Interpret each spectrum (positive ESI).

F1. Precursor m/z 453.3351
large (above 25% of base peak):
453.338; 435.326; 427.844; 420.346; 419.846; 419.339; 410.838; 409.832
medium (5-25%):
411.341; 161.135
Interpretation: Losses from the precursor: H2O to 435.326. Best ion formula, uncertain: C30H45O3+. This scan alone may not settle the call. It comes off at 5.7 min.

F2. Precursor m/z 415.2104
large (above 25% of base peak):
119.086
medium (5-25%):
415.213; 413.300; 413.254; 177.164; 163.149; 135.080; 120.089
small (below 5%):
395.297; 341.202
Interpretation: Ion formula C24H31O6+; adduct and structure open. This scan alone may not settle the call. Confidence 0.94. It comes off at 5.8 min.
Structure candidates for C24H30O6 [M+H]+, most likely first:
Dimethyldibenzylidene sorbitol, Cc1ccc(C2OC3COC(c4ccc(C)c(C)c4)OC3C(C(O)CO)O2)cc1C (0.06)
CCc1ccc(C2OC3COC(c4ccc(CC)cc4)OC3C(C(O)CO)O2)cc1 (0.04)
none of these (0.90)

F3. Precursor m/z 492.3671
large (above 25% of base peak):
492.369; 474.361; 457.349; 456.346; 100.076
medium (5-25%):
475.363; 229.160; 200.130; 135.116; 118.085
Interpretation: Losses from the precursor: 2 H2O to 456.346. Main product ions: 474.361 C29H48NO4+, 456.346 C29H46NO3+, 229.160 C16H21O+, 200.130 C10H18NO3+, 100.076 C5H10NO+. C29H50NO5+; most likely C29H49NO5 as [M+H]+. No structure assigned. Likely class: Steroids and steroid derivatives. Confidence 0.81. It comes off at 5.9 min.
Structure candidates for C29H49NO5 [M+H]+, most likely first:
CC(CCC(=O)NCCCCC(=O)O)C1CCC2C3CC(O)C4CC(O)CCC4(C)C3CCC12C (in silico) (0.06)
Val-UDCA, CC(C)C(NC(=O)CCC(C)C1CCC2C3C(O)CC4CC(O)CCC4(C)C3CCC12C)C(=O)O (0.04)
none of these (0.90)

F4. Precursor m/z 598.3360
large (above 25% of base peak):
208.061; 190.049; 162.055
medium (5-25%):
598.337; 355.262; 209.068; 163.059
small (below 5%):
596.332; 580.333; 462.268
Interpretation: Ranked ion formulas (unconfirmed): C27H53NO11P+ 0.36. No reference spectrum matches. It comes off at 5.9 min.

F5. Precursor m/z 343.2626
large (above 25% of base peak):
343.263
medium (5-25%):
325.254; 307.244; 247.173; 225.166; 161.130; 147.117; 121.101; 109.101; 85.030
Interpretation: Losses from the precursor: H2O to 325.254. Peaks explained: 325.254 C23H33O+, 147.117 C11H15+. Ion formula C23H35O2+; adduct and structure open. It comes off at 5.8 min.

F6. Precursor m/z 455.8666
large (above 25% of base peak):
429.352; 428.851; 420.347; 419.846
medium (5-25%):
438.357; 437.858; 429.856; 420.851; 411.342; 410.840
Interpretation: Losses from the precursor: H2O to 437.858, 2 H2O to 419.846. No confident formula. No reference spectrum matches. It comes off at 6.0 min.

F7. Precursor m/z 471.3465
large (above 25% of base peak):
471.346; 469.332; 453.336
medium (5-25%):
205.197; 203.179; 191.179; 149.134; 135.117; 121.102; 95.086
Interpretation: Losses from the precursor: H2O to 453.336. Fragment formulas: 453.336 C30H45O3+, 203.179 C15H23+, 191.179 C14H23+. C30H47O4+; most likely C30H46O4 as [M+H]+. No structure assigned. Confidence 0.84. It comes off at 6.0 min.

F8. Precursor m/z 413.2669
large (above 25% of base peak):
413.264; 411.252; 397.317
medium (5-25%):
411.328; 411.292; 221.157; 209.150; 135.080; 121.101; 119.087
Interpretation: Main product ions: 121.101 C9H13+, 119.087 C9H11+. Best ion formula, uncertain: C24H38NaO4+. It comes off at 6.0 min.

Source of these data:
Sample origin: Mus musculus
Mass spectrometer: maXis
Preparation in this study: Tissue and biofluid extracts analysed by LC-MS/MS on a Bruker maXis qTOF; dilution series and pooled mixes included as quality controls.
Treatment: poly I:C, Streptococcus
Material: cecum
Data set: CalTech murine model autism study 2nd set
